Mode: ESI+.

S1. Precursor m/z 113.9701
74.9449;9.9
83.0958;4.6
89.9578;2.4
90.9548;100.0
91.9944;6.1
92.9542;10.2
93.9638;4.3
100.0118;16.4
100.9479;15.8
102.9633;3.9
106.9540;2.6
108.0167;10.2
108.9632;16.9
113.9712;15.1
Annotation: Reads as inorganic or metal-containing ion. A better scan would help confirm this. RT 386 s.

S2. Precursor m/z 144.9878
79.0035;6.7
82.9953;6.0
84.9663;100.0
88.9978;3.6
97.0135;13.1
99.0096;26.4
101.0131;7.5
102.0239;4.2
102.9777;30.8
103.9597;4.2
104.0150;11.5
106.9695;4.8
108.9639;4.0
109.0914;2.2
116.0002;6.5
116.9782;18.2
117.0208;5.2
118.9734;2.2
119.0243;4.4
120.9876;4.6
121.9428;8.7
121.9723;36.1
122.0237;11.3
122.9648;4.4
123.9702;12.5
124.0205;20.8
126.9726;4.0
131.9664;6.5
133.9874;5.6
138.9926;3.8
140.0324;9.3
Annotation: Reads as inorganic or metal-containing ion. RT 386 s.

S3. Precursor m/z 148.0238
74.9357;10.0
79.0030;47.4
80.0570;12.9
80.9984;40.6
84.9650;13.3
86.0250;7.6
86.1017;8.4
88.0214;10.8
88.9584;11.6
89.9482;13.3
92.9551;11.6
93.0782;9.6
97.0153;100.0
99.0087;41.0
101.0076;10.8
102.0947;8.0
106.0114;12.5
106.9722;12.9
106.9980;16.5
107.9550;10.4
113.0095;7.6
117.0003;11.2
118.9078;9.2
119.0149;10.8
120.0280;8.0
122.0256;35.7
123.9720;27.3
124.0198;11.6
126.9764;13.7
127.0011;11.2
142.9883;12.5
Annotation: Candidate ion formulas, none certain: C4H6NO5+ (score 0.30, explains 37%). RT 401 s.

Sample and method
MS platform: impact
This injection: run type: blank; method: LC-MS C18 positive ESI, maXis Impact
MassIVE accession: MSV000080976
